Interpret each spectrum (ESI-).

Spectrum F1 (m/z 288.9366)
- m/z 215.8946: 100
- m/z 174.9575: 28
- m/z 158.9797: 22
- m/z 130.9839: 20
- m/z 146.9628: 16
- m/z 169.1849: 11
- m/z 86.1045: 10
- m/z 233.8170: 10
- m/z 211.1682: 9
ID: Reads as inorganic or metal-containing ion. The spectrum may be mixed. RT = 4.3 min Energy setting: 40.

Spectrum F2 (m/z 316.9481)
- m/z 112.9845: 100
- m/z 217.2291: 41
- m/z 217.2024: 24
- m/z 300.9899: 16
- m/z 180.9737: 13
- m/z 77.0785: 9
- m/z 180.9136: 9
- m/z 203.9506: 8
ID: Reads as inorganic or metal-containing ion. This scan alone may not settle the call. RT = 4.4 min Energy setting: 40.

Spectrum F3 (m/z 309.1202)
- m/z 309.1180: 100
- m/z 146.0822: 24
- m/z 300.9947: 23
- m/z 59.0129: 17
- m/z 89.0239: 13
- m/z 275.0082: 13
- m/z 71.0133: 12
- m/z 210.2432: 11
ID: Ion formula probably C12H21O9-. This scan alone may not settle the call. RT = 4.3 min Energy setting: 40.

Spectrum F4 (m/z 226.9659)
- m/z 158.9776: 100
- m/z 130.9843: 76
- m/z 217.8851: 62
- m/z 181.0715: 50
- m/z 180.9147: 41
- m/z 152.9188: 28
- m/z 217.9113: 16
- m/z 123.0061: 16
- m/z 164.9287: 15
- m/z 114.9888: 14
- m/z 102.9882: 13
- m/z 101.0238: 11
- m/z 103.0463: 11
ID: Reads as inorganic or metal-containing ion. The spectrum may be mixed. RT = 4.3 min Energy setting: 40.

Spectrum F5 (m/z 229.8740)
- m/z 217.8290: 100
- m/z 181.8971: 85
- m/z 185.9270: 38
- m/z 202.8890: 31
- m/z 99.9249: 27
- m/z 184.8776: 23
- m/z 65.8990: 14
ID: Reads as inorganic or metal-containing ion. The spectrum may be mixed. RT = 4.3 min Energy setting: 40.

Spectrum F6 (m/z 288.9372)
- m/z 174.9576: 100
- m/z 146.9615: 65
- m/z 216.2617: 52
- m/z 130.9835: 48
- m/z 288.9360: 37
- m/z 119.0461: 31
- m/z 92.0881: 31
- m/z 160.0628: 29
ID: Reads as inorganic or metal-containing ion. This scan alone may not settle the call. The spectrum may be mixed. RT = 4.3 min Energy setting: 40.

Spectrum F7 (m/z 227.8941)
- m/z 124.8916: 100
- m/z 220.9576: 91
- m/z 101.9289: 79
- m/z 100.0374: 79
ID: Reads as inorganic or metal-containing ion. The spectrum may be mixed. RT = 4.3 min Energy setting: 40.

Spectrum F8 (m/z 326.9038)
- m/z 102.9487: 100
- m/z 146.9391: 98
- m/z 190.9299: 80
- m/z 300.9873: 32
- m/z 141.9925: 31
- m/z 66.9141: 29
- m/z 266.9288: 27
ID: Reads as inorganic or metal-containing ion. RT = 4.3 min Energy setting: 40.

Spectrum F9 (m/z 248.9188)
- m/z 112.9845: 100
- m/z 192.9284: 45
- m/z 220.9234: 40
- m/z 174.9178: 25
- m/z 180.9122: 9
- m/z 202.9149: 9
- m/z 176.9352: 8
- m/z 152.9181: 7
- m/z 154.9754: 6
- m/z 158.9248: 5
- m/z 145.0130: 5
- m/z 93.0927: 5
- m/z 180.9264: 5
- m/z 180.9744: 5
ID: Reads as inorganic or metal-containing ion. The spectrum may be mixed. RT = 4.4 min Energy setting: 40.

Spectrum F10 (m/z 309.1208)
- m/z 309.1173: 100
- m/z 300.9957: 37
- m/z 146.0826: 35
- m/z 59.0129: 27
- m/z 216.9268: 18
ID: Ion formula probably C12H21O9-. This scan alone may not settle the call. RT = 4.3 min Energy setting: 40.

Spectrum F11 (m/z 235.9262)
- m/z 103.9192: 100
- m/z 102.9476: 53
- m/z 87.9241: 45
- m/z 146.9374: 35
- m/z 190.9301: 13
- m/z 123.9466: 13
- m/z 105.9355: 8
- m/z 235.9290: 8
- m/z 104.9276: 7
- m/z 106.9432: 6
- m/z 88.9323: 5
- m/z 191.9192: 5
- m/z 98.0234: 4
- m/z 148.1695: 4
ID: Reads as inorganic or metal-containing ion. RT = 4.3 min Energy setting: 40.

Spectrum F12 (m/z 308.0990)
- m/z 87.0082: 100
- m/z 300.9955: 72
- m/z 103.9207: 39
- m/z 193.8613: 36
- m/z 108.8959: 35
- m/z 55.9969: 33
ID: C11H18NO9-; most likely C11H19NO9 as [M-H]-. No structure assigned. Some main peaks are unassigned, so the spectrum may be mixed. RT = 4.4 min Energy setting: 40.

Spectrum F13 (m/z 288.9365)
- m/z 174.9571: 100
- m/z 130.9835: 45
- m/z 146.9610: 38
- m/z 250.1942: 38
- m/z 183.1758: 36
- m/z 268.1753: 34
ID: Reads as inorganic or metal-containing ion. This scan alone may not settle the call. RT = 4.3 min Energy setting: 40.

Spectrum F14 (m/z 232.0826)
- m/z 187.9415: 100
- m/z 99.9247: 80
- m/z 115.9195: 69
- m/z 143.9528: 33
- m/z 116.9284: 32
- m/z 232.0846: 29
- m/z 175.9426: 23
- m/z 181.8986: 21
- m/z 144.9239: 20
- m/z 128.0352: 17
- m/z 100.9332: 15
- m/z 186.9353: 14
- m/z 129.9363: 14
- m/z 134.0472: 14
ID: Reads as inorganic or metal-containing ion. The spectrum may be mixed. RT = 4.4 min Energy setting: 40.

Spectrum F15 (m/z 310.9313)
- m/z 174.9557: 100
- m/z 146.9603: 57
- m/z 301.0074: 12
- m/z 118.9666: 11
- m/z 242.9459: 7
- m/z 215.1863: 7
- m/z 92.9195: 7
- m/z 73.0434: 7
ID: Reads as inorganic or metal-containing ion. RT = 4.4 min Energy setting: 40.

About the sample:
Species: Triticum aestivum
Instrument: Thermo Q Exactive HF-X Orbitrap
Study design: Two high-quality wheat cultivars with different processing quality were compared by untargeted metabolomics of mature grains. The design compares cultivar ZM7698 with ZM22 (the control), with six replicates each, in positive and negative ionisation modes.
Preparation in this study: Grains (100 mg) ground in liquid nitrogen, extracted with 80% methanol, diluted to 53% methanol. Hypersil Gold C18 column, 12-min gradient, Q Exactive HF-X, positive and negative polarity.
Extract: 80% methanol
Strain: Zhengmai 7698
Method: negative polarity, C18
Material: grain
Study: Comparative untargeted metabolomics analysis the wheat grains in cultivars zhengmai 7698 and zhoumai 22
